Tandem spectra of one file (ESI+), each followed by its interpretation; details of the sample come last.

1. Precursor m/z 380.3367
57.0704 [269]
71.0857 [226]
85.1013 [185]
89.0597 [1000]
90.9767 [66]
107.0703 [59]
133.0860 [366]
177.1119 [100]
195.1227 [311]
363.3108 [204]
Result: [M+NH4]+ of C20H42O5; probably 3,6,9,12-Tetraoxatetracosan-1-ol, CCCCCCCCCCCCOCCOCCOCCOCCO or a near isomer. Observed at 423 s.
Peak assignments: 57.0704: C4H9+ | 71.0857: C5H11+ | 85.1013: C6H13+ | 107.0703: C4H11O3+ | 195.1227: C8H19O5+ | 363.3108: C20H43O5+
Chance of each structure for C20H42O5 [M+NH4]+: 3,6,9,12-Tetraoxatetracosan-1-ol, CCCCCCCCCCCCOCCOCCOCCOCCO (0.80) | 2-[2-[2-[2-(5-methylundecoxy)ethoxy]ethoxy]ethoxy]ethanol, CCCCCCC(C)CCCCOCCOCCOCCOCCO (0.05) | not listed (0.15)

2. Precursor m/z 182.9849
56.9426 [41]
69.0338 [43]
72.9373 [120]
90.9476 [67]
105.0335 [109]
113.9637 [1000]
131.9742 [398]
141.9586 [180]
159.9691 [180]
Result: Reads as inorganic or metal-containing ion. Observed at 429 s.

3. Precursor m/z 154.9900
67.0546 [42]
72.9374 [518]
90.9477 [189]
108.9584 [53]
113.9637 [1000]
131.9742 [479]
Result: Reads as inorganic or metal-containing ion. Observed at 423 s.

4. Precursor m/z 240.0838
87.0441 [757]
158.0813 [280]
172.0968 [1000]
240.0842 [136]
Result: Best ion formula, uncertain: C9H15NNaO5+. This ion alone may not settle the call. Observed at 422 s.
Peak assignments: 87.0441: C4H7O2+ | 158.0813: C7H12NO3+ | 172.0968: C8H14NO3+ | 240.0842: C9H15NNaO5+ (precursor)

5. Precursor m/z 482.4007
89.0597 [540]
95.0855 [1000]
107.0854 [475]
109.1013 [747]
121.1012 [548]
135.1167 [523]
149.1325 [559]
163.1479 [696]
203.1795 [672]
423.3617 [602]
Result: Best ion formula, uncertain: C32H52NO2+. This ion alone may not settle the call. Observed at 425 s.
Peak assignments: 95.0855: C7H11+ | 107.0854: C8H11+ | 109.1013: C8H13+ | 121.1012: C9H13+ | 135.1167: C10H15+ | 149.1325: C11H17+ | 163.1479: C12H19+ | 203.1795: C15H23+ | 423.3617: C30H47O+

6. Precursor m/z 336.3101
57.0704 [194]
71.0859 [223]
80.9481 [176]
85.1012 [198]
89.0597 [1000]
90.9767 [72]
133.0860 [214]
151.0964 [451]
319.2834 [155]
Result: [M+NH4]+ of C18H38O4; a weak lead is Triethylene Glycol Monododecyl Ether, CCCCCCCCCCCCOCCOCCOCCO or something close to it. Class: Organooxygen compounds. Observed at 424 s.
Peak assignments: 57.0704: C4H9+ | 71.0859: C5H11+ | 85.1012: C6H13+ | 151.0964: C6H15O4+ | 319.2834: C18H39O4+
Chance of each structure for C18H38O4 [M+NH4]+: Triethylene Glycol Monododecyl Ether, CCCCCCCCCCCCOCCOCCOCCO (0.70) | 2-[2-[2-(10-methylundecoxy)ethoxy]ethoxy]ethanol, CC(C)CCCCCCCCCOCCOCCOCCO (0.06) | 2-[2-[2-(3-methylundecoxy)ethoxy]ethoxy]ethanol, CCCCCCCCC(C)CCOCCOCCOCCO (0.05) | 2-[2-[2-(9-methylundecoxy)ethoxy]ethoxy]ethanol, CCC(C)CCCCCCCCOCCOCCOCCO (0.04) | 2-[2-[2-(5-methylundecoxy)ethoxy]ethoxy]ethanol, CCCCCCC(C)CCCCOCCOCCOCCO (0.03) | not listed (0.12)

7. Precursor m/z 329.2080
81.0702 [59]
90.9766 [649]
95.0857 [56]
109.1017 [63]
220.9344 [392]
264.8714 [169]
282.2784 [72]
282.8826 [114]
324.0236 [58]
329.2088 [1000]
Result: Composition C19H30NaO3+; not identified further. This ion alone may not settle the call. Some main peaks are unassigned, so the spectrum may be mixed. Observed at 426 s.

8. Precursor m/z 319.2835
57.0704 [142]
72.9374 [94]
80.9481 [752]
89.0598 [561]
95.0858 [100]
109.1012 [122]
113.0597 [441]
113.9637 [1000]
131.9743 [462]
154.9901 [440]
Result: Composition C18H39O4+; not identified further. A better scan would help confirm this. Some main peaks are unassigned, so the spectrum may be mixed. Observed at 425 s.

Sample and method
Source: Mus musculus
MS platform: Q Exactive
Preparation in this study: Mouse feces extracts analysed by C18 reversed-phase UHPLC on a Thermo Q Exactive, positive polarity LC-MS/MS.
Medium: normal chow diet
Material: feces
Genotype: ob/ob leptin-deficient
Data set: SEED - Fpr1
